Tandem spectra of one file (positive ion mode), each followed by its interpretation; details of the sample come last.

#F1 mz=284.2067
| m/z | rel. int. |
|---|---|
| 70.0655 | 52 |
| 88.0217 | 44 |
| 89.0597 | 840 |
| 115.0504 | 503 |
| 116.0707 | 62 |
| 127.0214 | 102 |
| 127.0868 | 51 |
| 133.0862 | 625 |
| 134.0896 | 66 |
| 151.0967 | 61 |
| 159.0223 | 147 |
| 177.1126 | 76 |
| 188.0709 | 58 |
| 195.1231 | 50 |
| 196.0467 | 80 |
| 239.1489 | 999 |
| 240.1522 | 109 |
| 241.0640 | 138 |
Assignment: [M+NH4]+ of C12H26O6; best candidate, uncertain: 3,6,9,12,15-Pentaoxaheptadecan-1-ol, CCOCCOCCOCCOCCOCCO. Class: Organooxygen compounds. Estimated probability 0.51. It comes off at 57 s.
Chance of each structure for C12H26O6 [M+NH4]+: 3,6,9,12,15-Pentaoxaheptadecan-1-ol, CCOCCOCCOCCOCCOCCO: 0.51; none of these: 0.49
Assigned peaks: 239.1489: C10H23O6+ loss of C2H7N; 195.1231: C8H19O5+ loss of C4H11NO; 151.0967: C6H15O4+ loss of C6H15NO2; 133.0862: C6H13O3+ loss of C6H17NO3; 89.0597: C4H9O2+ loss of C8H21NO4

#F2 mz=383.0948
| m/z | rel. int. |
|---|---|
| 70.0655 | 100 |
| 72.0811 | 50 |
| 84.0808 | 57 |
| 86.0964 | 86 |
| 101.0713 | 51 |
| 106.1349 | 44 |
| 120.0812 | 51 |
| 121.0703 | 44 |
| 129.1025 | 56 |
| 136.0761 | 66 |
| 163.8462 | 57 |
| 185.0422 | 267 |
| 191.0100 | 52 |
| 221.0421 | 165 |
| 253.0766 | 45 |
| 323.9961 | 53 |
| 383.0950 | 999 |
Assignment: Precursor loses C6H10O5 to 221.0421. Low-mass fragments fit 136.0761 C8H10NO+, 129.1025 C6H13N2O+, 120.0812 C8H10N+, 101.0713 C4H9N2O+, 86.0964 C5H12N+, 84.0808 C5H10N+, 72.0811 C4H10N+, 70.0655 C4H8N+. Formula: undetermined. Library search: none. It comes off at 58 s.

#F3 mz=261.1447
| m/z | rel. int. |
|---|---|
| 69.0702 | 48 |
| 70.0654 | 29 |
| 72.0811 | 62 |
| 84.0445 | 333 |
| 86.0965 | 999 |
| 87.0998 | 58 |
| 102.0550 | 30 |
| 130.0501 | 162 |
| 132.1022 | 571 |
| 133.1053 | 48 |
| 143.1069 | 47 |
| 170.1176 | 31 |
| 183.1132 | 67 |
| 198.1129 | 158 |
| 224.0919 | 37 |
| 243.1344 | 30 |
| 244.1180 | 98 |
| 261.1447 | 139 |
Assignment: [M+H]+ of C11H20N2O5; a weak lead is gamma-Glutamylleucine, CC(C)CC(NC(=O)CCC(N)C(=O)O)C(=O)O or something close to it. Class: Carboxylic acids and derivatives. Estimated probability 0.56. It comes off at 58 s.
Chance of each structure for C11H20N2O5 [M+H]+: gamma-Glutamylleucine, CC(C)CC(NC(=O)CCC(N)C(=O)O)C(=O)O: 0.56; gamma-Glu-Ile, CCC(C)C(NC(=O)CCC(N)C(=O)O)C(=O)O: 0.15; 2-[[(4S)-4-amino-4-carboxybutanoyl]amino]hexanoic acid, CCCCC(NC(=O)CCC(N)C(=O)O)C(=O)O: 0.08; none of these: 0.21
Assigned peaks: 261.1447: precursor; 244.1180: C11H18NO5+ loss of NH3; 198.1129: C10H16NO3+ loss of CH5NO2; 183.1132: C9H15N2O2+ loss of C2H6O3; 143.1069: C8H15O2+ loss of C3H6N2O3; 132.1022: C6H14NO2+ loss of C5H7NO3; 130.0501: C5H8NO3+ loss of C6H13NO2; 86.0965: C5H12N+ loss of C6H9NO5; 84.0445: C4H6NO+ loss of C7H15NO4; 72.0811: C4H10N+ loss of C7H11NO5; 69.0702: C5H9+ loss of C6H12N2O5

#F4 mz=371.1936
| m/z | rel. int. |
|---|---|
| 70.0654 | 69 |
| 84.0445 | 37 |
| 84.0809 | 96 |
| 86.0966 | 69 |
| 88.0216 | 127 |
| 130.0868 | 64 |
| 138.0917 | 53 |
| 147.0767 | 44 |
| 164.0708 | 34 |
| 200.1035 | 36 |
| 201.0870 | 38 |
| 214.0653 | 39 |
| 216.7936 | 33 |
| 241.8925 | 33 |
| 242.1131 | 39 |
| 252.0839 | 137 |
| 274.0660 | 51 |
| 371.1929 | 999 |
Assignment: Low-mass fragments fit 147.0767 C5H11N2O3+, 138.0917 C8H12NO+, 130.0868 C6H12NO2+, 86.0966 C5H12N+, 84.0809 C5H10N+, 84.0445 C4H6NO+, 70.0654 C4H8N+. Formula: undetermined. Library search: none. It comes off at 58 s.

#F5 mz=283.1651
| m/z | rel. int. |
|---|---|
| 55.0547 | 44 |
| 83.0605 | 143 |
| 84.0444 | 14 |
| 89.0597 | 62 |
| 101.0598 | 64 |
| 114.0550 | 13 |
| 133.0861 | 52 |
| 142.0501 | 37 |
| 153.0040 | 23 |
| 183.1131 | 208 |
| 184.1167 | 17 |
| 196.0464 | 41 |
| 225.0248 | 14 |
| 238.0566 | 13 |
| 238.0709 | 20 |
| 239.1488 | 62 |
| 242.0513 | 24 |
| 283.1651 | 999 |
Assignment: Best ion formula, uncertain: C14H23N2O4+. The call may need more than this one scan. Estimated probability 0.55. It comes off at 60 s.
Assigned peaks: 283.1651: precursor; 183.1131: C9H15N2O2+ loss of C5H8O2; 142.0501: C6H8NO3+ loss of C8H15NO; 114.0550: C5H8NO2+ loss of C9H15NO2; 101.0598: C5H9O2+ loss of C9H14N2O2; 84.0444: C4H6NO+ loss of C10H17NO3; 83.0605: C4H7N2+; 55.0547: C4H7+

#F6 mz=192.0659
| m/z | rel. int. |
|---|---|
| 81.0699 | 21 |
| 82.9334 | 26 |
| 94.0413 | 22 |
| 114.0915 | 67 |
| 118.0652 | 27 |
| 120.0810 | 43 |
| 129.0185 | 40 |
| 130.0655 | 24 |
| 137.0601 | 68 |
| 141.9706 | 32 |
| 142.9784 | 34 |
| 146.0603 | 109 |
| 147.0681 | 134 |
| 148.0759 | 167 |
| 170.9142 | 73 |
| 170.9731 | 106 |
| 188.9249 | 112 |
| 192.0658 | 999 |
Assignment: Likely formula C10H9NO3 ([M+H]+, ion C10H10NO3+). Estimated probability 0.80. It comes off at 60 s.
Assigned peaks: 192.0658: precursor; 148.0759: C9H10NO+ loss of CO2; 147.0681: C9H9NO+•; 146.0603: C9H8NO+ loss of CH2O2; 137.0601: C8H9O2+ loss of C2HNO; 130.0655: C9H8N+ loss of CH2O3; 120.0810: C8H10N+ loss of C2O3; 118.0652: C8H8N+ loss of C2H2O3; 94.0413: C6H6O+•

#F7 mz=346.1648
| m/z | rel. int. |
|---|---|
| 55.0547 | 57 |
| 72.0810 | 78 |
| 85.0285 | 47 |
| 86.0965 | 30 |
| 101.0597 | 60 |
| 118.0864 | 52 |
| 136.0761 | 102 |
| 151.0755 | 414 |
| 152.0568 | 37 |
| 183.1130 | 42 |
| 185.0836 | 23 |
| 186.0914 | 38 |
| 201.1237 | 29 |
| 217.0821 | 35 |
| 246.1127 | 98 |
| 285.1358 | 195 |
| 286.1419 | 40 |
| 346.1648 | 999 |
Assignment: Best ion formula, uncertain: C19H24NO5+. Estimated probability 0.61. It comes off at 61 s.
Assigned peaks: 346.1648: precursor; 285.1358: C17H19NO3+•; 246.1127: C14H16NO3+ loss of C5H8O2; 186.0914: C12H12NO+ loss of C7H12O4; 151.0755: C9H11O2+ loss of C10H13NO3; 136.0761: C8H10NO+; 118.0864: C5H12NO2+; 101.0597: C5H9O2+; 86.0965: C5H12N+; 85.0285: C4H5O2+; 72.0810: C4H10N+; 55.0547: C4H7+

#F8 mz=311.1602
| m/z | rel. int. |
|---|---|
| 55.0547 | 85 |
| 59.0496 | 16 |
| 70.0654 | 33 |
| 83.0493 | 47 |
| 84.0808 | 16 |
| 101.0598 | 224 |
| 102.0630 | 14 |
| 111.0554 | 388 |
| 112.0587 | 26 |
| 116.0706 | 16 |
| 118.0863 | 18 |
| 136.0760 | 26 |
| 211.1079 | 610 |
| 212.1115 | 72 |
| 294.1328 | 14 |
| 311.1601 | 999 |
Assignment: Best ion formula, uncertain: C15H23N2O5+. This scan alone may not settle the call. Estimated probability 0.72. It comes off at 63 s.
Assigned peaks: 311.1601: precursor; 211.1079: C10H15N2O3+ loss of C5H8O2; 136.0760: C8H10NO+ loss of C7H13NO4; 111.0554: C5H7N2O+; 101.0598: C5H9O2+; 83.0493: C5H7O+; 70.0654: C4H8N+; 55.0547: C4H7+

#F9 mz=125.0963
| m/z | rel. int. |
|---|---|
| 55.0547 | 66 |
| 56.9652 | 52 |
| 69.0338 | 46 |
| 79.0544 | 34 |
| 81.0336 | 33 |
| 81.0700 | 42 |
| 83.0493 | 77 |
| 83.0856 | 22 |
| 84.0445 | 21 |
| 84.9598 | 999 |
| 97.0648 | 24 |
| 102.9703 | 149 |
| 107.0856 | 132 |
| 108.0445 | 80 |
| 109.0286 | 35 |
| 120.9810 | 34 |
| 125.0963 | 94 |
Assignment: Likely formula C8H12O ([M+H]+, ion C8H13O+). Some main peaks are unassigned, so the spectrum may be mixed. It comes off at 63 s.

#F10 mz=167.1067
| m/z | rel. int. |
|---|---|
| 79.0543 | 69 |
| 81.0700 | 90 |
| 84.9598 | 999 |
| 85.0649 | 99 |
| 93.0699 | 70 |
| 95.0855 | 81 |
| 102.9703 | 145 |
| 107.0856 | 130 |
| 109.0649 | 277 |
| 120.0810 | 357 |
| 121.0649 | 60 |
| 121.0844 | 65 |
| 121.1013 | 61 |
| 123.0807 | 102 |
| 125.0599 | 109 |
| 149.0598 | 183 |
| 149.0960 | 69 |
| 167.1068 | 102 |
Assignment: Precursor loses C3H6 to 125.0599, C2H4O2 to 107.0856. Low-mass fragments fit 149.0960 C10H13O+, 125.0599 C7H9O2+, 123.0807 C8H11O+, 121.1013 C9H13+, 121.0649 C8H9O+, 120.0810 C8H10N+, 109.0649 C7H9O+, 107.0856 C8H11+, 95.0855 C7H11+, 93.0699 C7H9+, 85.0649 C5H9O+, 81.0700 C6H9+, 79.0543 C6H7+. Formula: undetermined. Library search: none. It comes off at 64 s.

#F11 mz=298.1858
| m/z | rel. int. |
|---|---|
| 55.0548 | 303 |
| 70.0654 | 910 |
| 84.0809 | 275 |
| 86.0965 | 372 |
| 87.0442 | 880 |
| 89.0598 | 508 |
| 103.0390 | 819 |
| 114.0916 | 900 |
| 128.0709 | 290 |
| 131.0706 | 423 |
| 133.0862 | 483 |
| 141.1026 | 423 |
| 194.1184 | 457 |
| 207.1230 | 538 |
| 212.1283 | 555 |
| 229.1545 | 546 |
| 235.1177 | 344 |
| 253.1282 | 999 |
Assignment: The ion is C12H28NO7+. This scan alone may not settle the call. Estimated probability 0.93. It comes off at 64 s.
Assigned peaks: 253.1282: C10H21O7+ loss of C2H7N; 235.1177: C10H19O6+ loss of C2H9NO; 212.1283: C11H18NO3+ loss of CH10O4; 207.1230: C9H19O5+ loss of C3H9NO2; 194.1184: C11H16NO2+ loss of CH12O5; 133.0862: C6H13O3+ loss of C6H15NO4; 131.0706: C6H11O3+ loss of C6H17NO4; 103.0390: C4H7O3+ loss of C8H21NO4; 89.0598: C4H9O2+; 87.0442: C4H7O2+; 55.0548: C4H7+

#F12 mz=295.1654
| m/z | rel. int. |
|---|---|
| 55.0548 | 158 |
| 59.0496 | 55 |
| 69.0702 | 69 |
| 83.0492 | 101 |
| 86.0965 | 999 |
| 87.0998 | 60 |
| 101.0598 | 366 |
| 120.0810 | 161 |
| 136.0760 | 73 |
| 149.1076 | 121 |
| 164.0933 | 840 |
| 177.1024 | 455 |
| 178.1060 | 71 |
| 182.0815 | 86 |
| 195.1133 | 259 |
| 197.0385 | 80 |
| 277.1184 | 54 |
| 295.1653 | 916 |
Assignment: [M+H]+ of C15H22N2O4; probably Ile-Tyr, CCC(C)C(N)C(=O)NC(Cc1ccc(O)cc1)C(=O)O or a near isomer. Class: Carboxylic acids and derivatives. Estimated probability 0.72. It comes off at 64 s.
Chance of each structure for C15H22N2O4 [M+H]+: H-Leu-Tyr-OH, CC(C)CC(N)C(=O)NC(Cc1ccc(O)cc1)C(=O)O: 0.17; Ile-Tyr, CCC(C)C(N)C(=O)NC(Cc1ccc(O)cc1)C(=O)O: 0.10; none of these: 0.73
Assigned peaks: 295.1653: precursor; 195.1133: C10H15N2O2+ loss of C5H8O2; 182.0815: C9H12NO3+ loss of C6H11NO; 177.1024: C10H13N2O+ loss of C5H10O3; 149.1076: C9H13N2+ loss of C6H10O4; 136.0760: C8H10NO+ loss of C7H13NO3; 120.0810: C8H10N+ loss of C7H13NO4; 101.0598: C5H9O2+ loss of C10H14N2O2; 86.0965: C5H12N+; 83.0492: C5H7O+; 69.0702: C5H9+; 59.0496: C3H7O+; 55.0548: C4H7+

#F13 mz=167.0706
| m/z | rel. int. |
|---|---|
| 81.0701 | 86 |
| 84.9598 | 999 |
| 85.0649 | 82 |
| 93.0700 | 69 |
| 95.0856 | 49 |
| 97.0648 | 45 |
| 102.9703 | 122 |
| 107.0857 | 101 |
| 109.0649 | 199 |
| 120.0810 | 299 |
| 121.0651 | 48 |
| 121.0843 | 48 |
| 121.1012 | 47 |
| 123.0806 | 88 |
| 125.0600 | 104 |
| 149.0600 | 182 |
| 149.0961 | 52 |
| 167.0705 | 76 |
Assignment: Precursor loses H2O to 149.0600, C2H2O to 125.0600. Low-mass fragments fit 125.0600 C7H9O2+, 123.0806 C8H11O+, 109.0649 C7H9O+, 107.0857 C8H11+, 93.0700 C7H9+, 85.0649 C5H9O+, 81.0701 C6H9+. Formula: undetermined. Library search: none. It comes off at 65 s.

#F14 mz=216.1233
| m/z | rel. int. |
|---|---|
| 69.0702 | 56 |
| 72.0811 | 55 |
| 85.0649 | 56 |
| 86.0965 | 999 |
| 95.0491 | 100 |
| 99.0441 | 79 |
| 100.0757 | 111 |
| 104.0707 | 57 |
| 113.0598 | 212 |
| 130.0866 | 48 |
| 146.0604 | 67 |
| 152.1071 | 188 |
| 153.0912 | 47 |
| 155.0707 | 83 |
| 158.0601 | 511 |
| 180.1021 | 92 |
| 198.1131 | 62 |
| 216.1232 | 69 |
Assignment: Likely formula C10H17NO4 ([M+H]+, ion C10H18NO4+). Estimated probability 0.87. It comes off at 65 s.
Chance of each structure for C10H17NO4 [M+H]+: CC(=O)CCCC(=O)NCCCC(=O)O (in silico): 0.09; Fuscoatramide, CC(=CC(=O)NCCCC(=O)O)CCO: 0.06; CCC(=O)CCC(=O)NCCCC(=O)O (in silico): 0.04; none of these: 0.81
Assigned peaks: 216.1232: precursor; 198.1131: C10H16NO3+ loss of H2O; 180.1021: C10H14NO2+ loss of 2 H2O; 155.0707: C8H11O3+ loss of C2H7NO; 153.0912: C9H13O2+ loss of CH5NO2; 152.1071: C9H14NO+ loss of CH2O2 + H2O; 146.0604: C9H8NO+ loss of CH10O3; 130.0866: C6H12NO2+ loss of C4H6O2; 113.0598: C6H9O2+ loss of C4H9NO2; 104.0707: C4H10NO2+ loss of C6H8O2; 100.0757: C5H10NO+ loss of C5H8O3; 99.0441: C5H7O2+ loss of C5H11NO2; 95.0491: C6H7O+ loss of C4H11NO3; 86.0965: C5H12N+ loss of C5H6O4; 85.0649: C5H9O+ loss of C5H9NO3; 72.0811: C4H10N+ loss of C6H8O4; 69.0702: C5H9+ loss of C5H9NO4

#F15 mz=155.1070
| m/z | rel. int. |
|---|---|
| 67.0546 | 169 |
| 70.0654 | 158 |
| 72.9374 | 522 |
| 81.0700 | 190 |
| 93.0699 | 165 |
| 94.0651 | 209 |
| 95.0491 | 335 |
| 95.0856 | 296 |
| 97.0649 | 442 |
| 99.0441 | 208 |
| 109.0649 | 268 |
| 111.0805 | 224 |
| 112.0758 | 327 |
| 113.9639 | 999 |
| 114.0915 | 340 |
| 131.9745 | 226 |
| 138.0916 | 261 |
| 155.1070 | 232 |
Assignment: Precursor loses C2H6O to 109.0649, C4H8 to 99.0441, C2H4O2 to 95.0856. Low-mass fragments fit 114.0915 C6H12NO+, 112.0758 C6H10NO+, 111.0805 C7H11O+, 109.0649 C7H9O+, 99.0441 C5H7O2+, 97.0649 C6H9O+, 95.0856 C7H11+, 95.0491 C6H7O+, 94.0651 C6H8N+, 93.0699 C7H9+, 81.0700 C6H9+, 67.0546 C5H7+. Formula: undetermined. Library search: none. It comes off at 65 s.
